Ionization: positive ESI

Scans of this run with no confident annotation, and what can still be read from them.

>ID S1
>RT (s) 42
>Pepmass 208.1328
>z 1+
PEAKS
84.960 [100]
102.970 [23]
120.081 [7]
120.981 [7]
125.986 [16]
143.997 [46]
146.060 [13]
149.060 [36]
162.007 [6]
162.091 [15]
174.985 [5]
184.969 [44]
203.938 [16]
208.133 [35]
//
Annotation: Precursor loses C2H6O to 162.091, C3H9N to 149.060. Ion formula probably C12H18NO2+. Much of the strong signal is not assigned to this ion.

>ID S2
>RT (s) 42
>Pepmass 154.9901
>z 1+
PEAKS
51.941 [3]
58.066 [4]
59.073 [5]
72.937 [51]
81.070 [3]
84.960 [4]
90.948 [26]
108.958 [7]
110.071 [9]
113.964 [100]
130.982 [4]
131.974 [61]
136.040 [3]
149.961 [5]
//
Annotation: Likely inorganic or metal-containing ion. Estimated probability 0.80.

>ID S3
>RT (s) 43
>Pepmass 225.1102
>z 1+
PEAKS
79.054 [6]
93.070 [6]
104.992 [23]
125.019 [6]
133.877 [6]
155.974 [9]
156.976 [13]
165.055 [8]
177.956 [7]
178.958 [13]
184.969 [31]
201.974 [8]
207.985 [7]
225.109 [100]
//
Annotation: Low-mass fragments fit 93.070 C7H9+, 79.054 C6H7+. Formula: undetermined. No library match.

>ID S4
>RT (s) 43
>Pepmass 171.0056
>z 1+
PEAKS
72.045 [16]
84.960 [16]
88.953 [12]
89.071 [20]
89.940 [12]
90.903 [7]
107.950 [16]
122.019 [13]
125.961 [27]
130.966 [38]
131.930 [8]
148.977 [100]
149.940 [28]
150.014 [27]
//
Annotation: Likely inorganic or metal-containing ion. Estimated probability 0.80.

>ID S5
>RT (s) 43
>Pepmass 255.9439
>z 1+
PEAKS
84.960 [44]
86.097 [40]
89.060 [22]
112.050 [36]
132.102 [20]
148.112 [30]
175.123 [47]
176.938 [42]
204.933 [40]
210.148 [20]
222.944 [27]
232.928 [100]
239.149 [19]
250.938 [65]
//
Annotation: Likely inorganic or metal-containing ion. A better scan would help confirm this. Estimated probability 0.78.

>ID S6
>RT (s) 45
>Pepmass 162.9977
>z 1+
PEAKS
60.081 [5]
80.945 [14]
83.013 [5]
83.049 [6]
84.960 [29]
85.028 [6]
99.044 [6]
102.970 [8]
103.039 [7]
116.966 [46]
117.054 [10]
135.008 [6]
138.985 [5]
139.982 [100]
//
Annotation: Likely inorganic or metal-containing ion. A better scan would help confirm this. Estimated probability 0.78.

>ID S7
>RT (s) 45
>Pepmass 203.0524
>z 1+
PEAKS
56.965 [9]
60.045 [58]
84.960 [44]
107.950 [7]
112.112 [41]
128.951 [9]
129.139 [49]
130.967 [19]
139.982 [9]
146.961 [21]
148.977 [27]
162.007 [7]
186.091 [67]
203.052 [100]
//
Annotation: Reads as calcium adduct ion (CaC6H15N2OS+). Estimated probability 0.51.

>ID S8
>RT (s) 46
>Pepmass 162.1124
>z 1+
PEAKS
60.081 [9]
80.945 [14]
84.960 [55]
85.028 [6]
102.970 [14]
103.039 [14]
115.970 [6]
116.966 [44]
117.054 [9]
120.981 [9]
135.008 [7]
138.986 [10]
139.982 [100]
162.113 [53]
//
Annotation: Precursor loses C3H9N to 103.039. The ion is C7H16NO3+. Much of the strong signal is not assigned to this ion.

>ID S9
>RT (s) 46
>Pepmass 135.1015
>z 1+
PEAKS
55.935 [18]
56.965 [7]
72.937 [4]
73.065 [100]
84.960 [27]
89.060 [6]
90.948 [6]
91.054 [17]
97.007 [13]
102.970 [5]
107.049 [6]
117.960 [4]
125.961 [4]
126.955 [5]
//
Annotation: [M+H]+ of C6H14O3, probably 2-(2-Ethoxyethoxy)ethanol, CCOCCOCCO. Estimated probability 0.80.
Possible structures for C6H14O3 [M+H]+ (probability): 2-(2-Ethoxyethoxy)ethanol, CCOCCOCCO, p=0.80 | none of these, p=0.20

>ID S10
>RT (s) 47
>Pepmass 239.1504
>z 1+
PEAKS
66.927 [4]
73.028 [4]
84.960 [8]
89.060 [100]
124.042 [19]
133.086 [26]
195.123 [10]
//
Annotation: Low-mass fragments fit 133.086 C6H13O3+, 89.060 C4H9O2+. Commonly read as 133.086 (polyethylene glycol unit), 89.060 (polyethylene glycol unit), though other structures fit. Formula: undetermined. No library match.

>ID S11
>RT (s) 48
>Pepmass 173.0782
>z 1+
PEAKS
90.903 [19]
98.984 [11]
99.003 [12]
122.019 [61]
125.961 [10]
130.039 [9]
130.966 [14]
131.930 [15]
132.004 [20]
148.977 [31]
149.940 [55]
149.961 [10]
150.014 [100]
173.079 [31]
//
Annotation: The ion is C6H14NaO4+. This ion alone may not settle the call. Much of the strong signal is not assigned to this ion.

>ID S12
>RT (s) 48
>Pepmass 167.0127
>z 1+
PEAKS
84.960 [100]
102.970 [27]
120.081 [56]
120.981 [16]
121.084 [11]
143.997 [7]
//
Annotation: Reads as calcium adduct ion (CaC5H7N2O2+). Estimated probability 0.86.

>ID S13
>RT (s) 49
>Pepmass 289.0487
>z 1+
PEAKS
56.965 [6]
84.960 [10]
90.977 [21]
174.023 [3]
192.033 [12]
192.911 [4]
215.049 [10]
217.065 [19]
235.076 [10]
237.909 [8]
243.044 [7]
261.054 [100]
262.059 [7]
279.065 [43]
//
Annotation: Precursor loses CO to 261.054, C2H2O3 to 215.049. Ion formula probably C18H9O4+. Estimated probability 0.58.

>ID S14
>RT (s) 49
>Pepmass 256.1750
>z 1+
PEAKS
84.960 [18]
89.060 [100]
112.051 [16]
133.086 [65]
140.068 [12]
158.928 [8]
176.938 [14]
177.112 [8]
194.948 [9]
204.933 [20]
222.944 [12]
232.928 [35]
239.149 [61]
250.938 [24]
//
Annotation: Precursor loses NH3 to 239.149. [M+NH4]+ of C10H22O6, probably pentaethylene glycol, OCCOCCOCCOCCOCCO. Likely class: Organooxygen compounds. Estimated probability 0.82.
Possible structures for C10H22O6 [M+NH4]+ (probability): pentaethylene glycol, OCCOCCOCCOCCOCCO, p=0.82 | none of these, p=0.18

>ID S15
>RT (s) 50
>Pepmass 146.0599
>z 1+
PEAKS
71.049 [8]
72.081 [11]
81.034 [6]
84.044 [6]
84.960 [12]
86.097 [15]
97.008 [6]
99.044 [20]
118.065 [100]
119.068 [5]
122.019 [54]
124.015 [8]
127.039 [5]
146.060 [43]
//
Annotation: Precursor loses CO to 118.065. The ion is C9H8NO+. May be an in-source fragment.

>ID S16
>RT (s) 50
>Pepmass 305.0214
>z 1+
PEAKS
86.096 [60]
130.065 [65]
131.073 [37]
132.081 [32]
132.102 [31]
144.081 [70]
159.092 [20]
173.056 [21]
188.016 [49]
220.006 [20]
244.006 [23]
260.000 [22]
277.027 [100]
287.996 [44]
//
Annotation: Reads as iron adduct ion (FeC12H13N2O4+). Estimated probability 0.71.

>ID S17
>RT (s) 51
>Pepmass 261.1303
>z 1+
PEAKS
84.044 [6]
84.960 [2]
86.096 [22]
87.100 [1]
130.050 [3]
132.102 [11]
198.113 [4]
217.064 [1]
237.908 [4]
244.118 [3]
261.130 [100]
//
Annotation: Low-mass fragments fit 132.102 C6H14NO2+, 86.096 C5H12N+, 84.044 C4H6NO+. Commonly read as 86.096 (leucine or isoleucine immonium), 84.044 (glutamate or glutamine fragment), though other structures fit. Formula: undetermined. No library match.

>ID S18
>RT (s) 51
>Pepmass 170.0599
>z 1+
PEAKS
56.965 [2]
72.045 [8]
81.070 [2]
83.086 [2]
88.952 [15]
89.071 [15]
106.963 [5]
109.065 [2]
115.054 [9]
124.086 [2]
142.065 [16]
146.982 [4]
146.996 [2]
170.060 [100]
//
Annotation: Precursor loses CO to 142.065. The ion is C11H8NO+. A better scan would help confirm this.

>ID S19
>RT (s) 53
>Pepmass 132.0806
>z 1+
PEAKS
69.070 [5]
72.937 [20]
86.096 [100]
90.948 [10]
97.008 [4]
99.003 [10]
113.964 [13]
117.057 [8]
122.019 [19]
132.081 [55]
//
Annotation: Ion formula probably C9H10N+. Much of the strong signal is not assigned to this ion.

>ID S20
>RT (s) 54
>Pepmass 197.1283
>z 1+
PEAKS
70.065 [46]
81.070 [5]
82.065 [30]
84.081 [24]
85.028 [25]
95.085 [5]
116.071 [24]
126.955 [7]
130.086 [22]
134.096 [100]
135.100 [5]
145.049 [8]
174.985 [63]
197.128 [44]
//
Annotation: C10H17N2O2+; most likely C10H16N2O2 as [M+H]+. No structure assigned. A better scan would help confirm this. Estimated probability 0.91.

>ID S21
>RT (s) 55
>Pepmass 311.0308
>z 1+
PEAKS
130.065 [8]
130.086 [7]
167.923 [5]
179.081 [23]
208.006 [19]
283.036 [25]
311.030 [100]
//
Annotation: Precursor loses CO to 283.036. Low-mass fragments fit 130.065 C9H8N+. Commonly read as 130.065 (indole methylene), though other structures fit. Ranked ion formulas (unconfirmed): C10H12N2NaO6S+ 0.44. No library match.

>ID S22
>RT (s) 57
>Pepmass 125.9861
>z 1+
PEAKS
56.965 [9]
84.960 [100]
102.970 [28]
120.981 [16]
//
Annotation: Reads as calcium adduct ion (CaC3H4NO2+). Estimated probability 0.65.

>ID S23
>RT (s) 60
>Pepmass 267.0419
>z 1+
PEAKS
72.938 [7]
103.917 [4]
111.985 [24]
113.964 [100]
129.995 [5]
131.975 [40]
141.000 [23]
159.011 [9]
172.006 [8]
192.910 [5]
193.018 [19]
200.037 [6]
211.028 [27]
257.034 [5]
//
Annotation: Reads as iron adduct ion (FeC10H15N2O3+). Estimated probability 0.91.

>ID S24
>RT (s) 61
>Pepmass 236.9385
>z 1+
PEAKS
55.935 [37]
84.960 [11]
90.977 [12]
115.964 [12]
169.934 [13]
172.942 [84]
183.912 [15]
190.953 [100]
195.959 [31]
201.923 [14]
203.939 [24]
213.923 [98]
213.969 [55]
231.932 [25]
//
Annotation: Likely inorganic or metal-containing ion. Estimated probability 0.80.

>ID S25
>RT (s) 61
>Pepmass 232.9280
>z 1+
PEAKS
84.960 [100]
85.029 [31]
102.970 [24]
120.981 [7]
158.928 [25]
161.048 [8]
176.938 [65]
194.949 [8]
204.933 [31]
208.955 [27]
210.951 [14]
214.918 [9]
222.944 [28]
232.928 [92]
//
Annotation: Likely inorganic or metal-containing ion. Estimated probability 0.80.

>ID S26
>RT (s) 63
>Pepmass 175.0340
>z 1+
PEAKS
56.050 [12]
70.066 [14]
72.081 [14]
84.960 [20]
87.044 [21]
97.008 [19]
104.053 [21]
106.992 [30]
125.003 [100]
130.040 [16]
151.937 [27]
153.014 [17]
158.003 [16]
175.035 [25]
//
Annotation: Likely inorganic or metal-containing ion. A better scan would help confirm this. Estimated probability 0.78.

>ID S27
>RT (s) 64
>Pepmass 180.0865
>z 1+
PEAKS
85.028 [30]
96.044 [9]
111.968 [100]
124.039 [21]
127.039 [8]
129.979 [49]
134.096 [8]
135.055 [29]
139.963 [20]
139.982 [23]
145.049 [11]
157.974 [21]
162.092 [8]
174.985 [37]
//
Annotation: Precursor loses H2O + NH3 to 145.049. Ion formula probably C6H14NO5+. Much of the strong signal is not assigned to this ion.

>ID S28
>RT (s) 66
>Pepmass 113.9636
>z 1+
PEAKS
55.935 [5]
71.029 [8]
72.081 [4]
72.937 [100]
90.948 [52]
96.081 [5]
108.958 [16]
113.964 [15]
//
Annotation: Reads as iron adduct ion (FeC2H4NO+). Estimated probability 0.97.

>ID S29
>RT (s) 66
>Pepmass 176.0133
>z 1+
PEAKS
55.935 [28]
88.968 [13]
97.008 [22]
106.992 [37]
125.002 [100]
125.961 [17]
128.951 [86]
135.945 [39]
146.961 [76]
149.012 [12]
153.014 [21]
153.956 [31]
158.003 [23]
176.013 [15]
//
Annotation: Reads as iron adduct ion (FeC5H12O3+). A better scan would help confirm this. Estimated probability 0.95.
